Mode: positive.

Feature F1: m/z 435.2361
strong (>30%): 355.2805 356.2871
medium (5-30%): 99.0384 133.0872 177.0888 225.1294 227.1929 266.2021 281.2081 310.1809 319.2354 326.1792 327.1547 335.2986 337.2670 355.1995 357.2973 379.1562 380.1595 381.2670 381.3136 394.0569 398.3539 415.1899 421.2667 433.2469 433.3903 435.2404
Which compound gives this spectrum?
[M+Na]+ of C19H40O7S; a weak lead is 2-[2-(2-tridecoxyethoxy)ethoxy]ethyl hydrogen sulfate, CCCCCCCCCCCCCOCCOCCOCCOS(=O)(=O)O or something close to it. A better scan would help confirm this. Estimated probability 0.65. RT = 6.4 min.
Peak assignments: m/z 133.0872 C6H13O3+; m/z 355.2805 C19H40NaO4+ (SO3 lost); m/z 435.2404 C19H40NaO7S+ (precursor)
Ranked candidates for C19H40O7S [M+Na]+: 2-[2-(2-tridecoxyethoxy)ethoxy]ethyl hydrogen sulfate, CCCCCCCCCCCCCOCCOCCOCCOS(=O)(=O)O, p=65%; none of these, p=35%

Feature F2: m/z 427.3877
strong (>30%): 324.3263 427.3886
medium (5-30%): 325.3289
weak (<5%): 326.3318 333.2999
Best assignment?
[M+H]+ of C25H50N2O3; a weak lead is carboxymethyl-dimethyl-[3-(octadecanoylamino)propyl]azanium, CCCCCCCCCCCCCCCCCC(=O)NCCC[N+](C)(C)CC(=O)[O-] or something close to it. Estimated probability 0.69. RT = 6.5 min.
Peak assignments: m/z 324.3263 C21H42NO+; m/z 427.3886 C25H51N2O3+ (precursor)
Ranked candidates for C25H50N2O3 [M+H]+: carboxymethyl-dimethyl-[3-(octadecanoylamino)propyl]azanium, CCCCCCCCCCCCCCCCCC(=O)NCCC[N+](C)(C)CC(=O)[O-], p=69%; CC(C)CCCCCCCCCCCCCCC(=O)NCCC[N+](C)(C)CC(=O)[O-], p=6%; none of these, p=25%

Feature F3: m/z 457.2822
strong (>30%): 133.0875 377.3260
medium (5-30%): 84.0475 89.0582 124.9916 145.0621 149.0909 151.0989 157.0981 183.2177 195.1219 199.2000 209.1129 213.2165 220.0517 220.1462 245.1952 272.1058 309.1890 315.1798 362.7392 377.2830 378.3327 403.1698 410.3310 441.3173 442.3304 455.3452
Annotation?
Likely CCCCCCCCCCCCCOCCOCCOCCOCCOS(=O)(=O)O or a close isomer (C21H44O8S, [M+H]+). Estimated probability 0.71. RT = 6.5 min.
Peak assignments: m/z 89.0582 C4H9O2+; m/z 124.9916 C2H5O4S+; m/z 133.0875 C6H13O3+; m/z 245.1952 C14H29OS+; m/z 377.3260 C21H45O5+ (SO3 lost)
Ranked candidates for C21H44O8S [M+H]+: CCCCCCCCCCCCCOCCOCCOCCOCCOS(=O)(=O)O, p=71%; none of these, p=29%

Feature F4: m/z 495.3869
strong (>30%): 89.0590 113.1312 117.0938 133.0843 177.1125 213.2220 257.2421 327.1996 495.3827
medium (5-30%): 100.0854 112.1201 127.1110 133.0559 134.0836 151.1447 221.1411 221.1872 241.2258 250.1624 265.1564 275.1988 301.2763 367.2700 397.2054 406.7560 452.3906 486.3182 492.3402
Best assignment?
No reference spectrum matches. Formula: undetermined. By mass alone: 113.1312 C8H17+, 89.0590 C4H9O2+. RT = 6.6 min

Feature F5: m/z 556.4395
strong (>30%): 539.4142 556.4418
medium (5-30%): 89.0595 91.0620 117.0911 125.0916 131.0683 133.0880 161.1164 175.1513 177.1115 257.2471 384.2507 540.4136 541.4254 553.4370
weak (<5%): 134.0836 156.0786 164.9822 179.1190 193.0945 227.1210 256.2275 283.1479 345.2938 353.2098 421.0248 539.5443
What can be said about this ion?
Best ion formula, uncertain: C28H62NO9+. Estimated probability 0.80. RT = 6.6 min.
Peak assignments: m/z 89.0595 C4H9O2+; m/z 117.0911 C6H13O2+; m/z 161.1164 C8H17O3+; m/z 177.1115 C8H17O4+; m/z 256.2275 C15H30NO2+; m/z 257.2471 C16H33O2+; m/z 539.4142 C28H59O9+ (NH3 lost); m/z 540.4136 C27H58NO9+ (CH4 lost); m/z 556.4418 C28H62NO9+ (precursor)

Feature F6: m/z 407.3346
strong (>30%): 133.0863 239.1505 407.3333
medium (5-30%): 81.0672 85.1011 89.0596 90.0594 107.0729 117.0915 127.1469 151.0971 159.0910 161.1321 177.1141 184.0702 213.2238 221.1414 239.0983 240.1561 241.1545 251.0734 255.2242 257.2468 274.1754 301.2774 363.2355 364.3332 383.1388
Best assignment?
[M+H]+ of C22H46O6; a weak lead is Laureth-5, CCCCCCCCCCCCOCCOCCOCCOCCOCCO or something close to it. Class: Organooxygen compounds. Estimated probability 0.64. RT = 6.7 min.
Peak assignments: m/z 85.1011 C6H13+; m/z 117.0915 C6H13O2+; m/z 127.1469 C9H19+; m/z 151.0971 C6H15O4+; m/z 161.1321 C12H17+; m/z 213.2238 C14H29O+; m/z 239.1505 C10H23O6+; m/z 257.2468 C16H33O2+; m/z 301.2774 C18H37O3+; m/z 407.3333 C22H47O6+ (precursor)
Ranked candidates for C22H46O6 [M+H]+: Laureth-5, CCCCCCCCCCCCOCCOCCOCCOCCOCCO, p=41%; CCCCCCC(C)CCCCOCCOCCOCCOCCOCCO, p=7%; CCCCCCCC(C)CCCOCCOCCOCCOCCOCCO, p=6%; CC(C)CCCCCCCCCOCCOCCOCCOCCOCCO, p=4%; CCCCCCCCCC(C)COCCOCCOCCOCCOCCO, p=4%; none of these, p=38%

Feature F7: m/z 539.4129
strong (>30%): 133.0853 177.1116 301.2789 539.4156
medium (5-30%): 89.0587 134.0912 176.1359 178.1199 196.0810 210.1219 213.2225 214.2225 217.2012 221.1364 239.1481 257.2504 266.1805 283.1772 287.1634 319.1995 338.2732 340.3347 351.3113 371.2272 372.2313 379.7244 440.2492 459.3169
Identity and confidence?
Ion C28H59O9+, likely [M+H]+ of C28H58O9; structure open. Class: Organooxygen compounds. Estimated probability 0.75. RT = 6.6 min.
Peak assignments: m/z 89.0587 C4H9O2+; m/z 133.0853 C6H13O3+; m/z 177.1116 C8H17O4+; m/z 213.2225 C14H29O+; m/z 221.1364 C10H21O5+; m/z 239.1481 C10H23O6+; m/z 257.2504 C16H33O2+; m/z 283.1772 C12H27O7+; m/z 371.2272 C16H35O9+; m/z 539.4156 C28H59O9+ (precursor)
Ranked candidates for C28H58O9 [M+H]+: Octaethylene glycol monododecyl ether, CCCCCCCCCCCCOCCOCCOCCOCCOCCOCCOCCOCCO, p=49%; CCCCCCOCCOCCOCCOCCOCCOCCOCCOCCOCCCCCC, p=4%; CC(C)CC(C)CC(CC(C)C)OCCOCCOCCOCCOCCOCCOCCOCCO, p=3%; none of these, p=44%

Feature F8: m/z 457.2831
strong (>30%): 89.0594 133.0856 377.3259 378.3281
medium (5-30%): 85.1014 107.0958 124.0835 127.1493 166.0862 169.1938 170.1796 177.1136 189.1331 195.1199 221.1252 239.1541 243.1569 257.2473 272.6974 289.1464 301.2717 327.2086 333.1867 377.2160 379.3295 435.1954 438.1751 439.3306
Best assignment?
Likely CCCCCCCCCCCCCOCCOCCOCCOCCOS(=O)(=O)O or a close isomer (C21H44O8S, [M+H]+). Estimated probability 0.72. RT = 6.5 min.
Peak assignments: m/z 85.1014 C6H13+; m/z 89.0594 C4H9O2+; m/z 127.1493 C9H19+; m/z 133.0856 C6H13O3+; m/z 169.1938 C12H25+; m/z 177.1136 C8H17O4+; m/z 189.1331 C10H21OS+; m/z 195.1199 C12H19S+; m/z 243.1569 C13H23O4+; m/z 257.2473 C16H33O2+; m/z 301.2717 C18H37O3+; m/z 377.3259 C21H45O5+ (SO3 lost)
Ranked candidates for C21H44O8S [M+H]+: CCCCCCCCCCCCCOCCOCCOCCOCCOS(=O)(=O)O, p=72%; none of these, p=28%

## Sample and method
Sample origin: Homo sapiens
Acquired on: maXis
Study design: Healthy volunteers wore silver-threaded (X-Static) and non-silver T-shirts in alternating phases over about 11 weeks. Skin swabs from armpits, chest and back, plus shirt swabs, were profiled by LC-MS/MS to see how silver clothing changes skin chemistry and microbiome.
Sample metadata: material: skin swab, armpit; method: reverse phase C18, positive ESI, Maxis Impact II; time: Week 12; clinical group: healthy
Data set: Lululemon clothes study
